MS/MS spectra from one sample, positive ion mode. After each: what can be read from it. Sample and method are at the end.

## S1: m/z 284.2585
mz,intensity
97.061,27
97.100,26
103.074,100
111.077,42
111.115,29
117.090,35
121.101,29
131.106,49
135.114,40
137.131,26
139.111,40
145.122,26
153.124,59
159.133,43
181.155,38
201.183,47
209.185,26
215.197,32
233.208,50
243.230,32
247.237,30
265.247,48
Tentative composition C17H34NO2+. Retention time: 1.4 min.
Peak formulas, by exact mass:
  243.230 C15H31O2+ (loss of C2H3N)
  215.197 C13H27O2+ (loss of C4H7N)
  201.183 C12H25O2+ (loss of C5H9N)
  145.122 C8H17O2+
  139.111 C9H15O+
  137.131 C10H17+
  135.114 C10H15+
  131.106 C7H15O2+
  121.101 C9H13+
  117.090 C6H13O2+
  111.115 C8H15+
  103.074 C5H11O2+
  97.100 C7H13+

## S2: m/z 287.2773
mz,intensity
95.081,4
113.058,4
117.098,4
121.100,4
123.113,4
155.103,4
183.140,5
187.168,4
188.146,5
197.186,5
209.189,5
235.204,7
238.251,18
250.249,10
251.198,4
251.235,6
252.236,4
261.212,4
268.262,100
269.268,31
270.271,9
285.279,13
Tentative composition C17H36NO2+. The selected precursor is its M+1 isotope peak. Retention time: 5.1 min.

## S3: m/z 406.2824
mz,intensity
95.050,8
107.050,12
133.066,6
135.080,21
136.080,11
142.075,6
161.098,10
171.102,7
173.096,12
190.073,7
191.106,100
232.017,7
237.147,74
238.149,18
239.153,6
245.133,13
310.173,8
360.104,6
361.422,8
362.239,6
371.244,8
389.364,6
Tentative composition C20H40NO7+. Retention time: 5.5 min.
Peak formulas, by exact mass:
  371.244 C20H35O6+ (loss of H2O + NH3)
  191.106 C12H15O2+
  173.096 C12H13O+
  171.102 C9H15O3+
  135.080 C9H11O+
  133.066 C9H9O+
  107.050 C7H7O+
  95.050 C6H7O+

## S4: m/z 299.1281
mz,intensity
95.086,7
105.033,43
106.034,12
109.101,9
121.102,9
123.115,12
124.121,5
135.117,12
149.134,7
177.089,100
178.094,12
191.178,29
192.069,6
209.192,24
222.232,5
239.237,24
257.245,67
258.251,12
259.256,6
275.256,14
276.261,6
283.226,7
Composition C18H19O4+; not identified further. This scan alone may not settle the call. Some main peaks are unassigned, so the spectrum may be mixed. Retention time: 6.1 min.

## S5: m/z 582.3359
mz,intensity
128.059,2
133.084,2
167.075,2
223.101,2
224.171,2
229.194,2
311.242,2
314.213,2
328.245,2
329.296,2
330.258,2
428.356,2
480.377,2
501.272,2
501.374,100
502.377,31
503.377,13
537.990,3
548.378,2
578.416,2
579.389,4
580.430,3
Tentative composition C26H54NaO10S+. The selected precursor is its M+1 isotope peak. Retention time: 7.5 min.

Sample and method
Organism: Homo sapiens
Mass spectrometer: maXis
Material: skin swab
Study: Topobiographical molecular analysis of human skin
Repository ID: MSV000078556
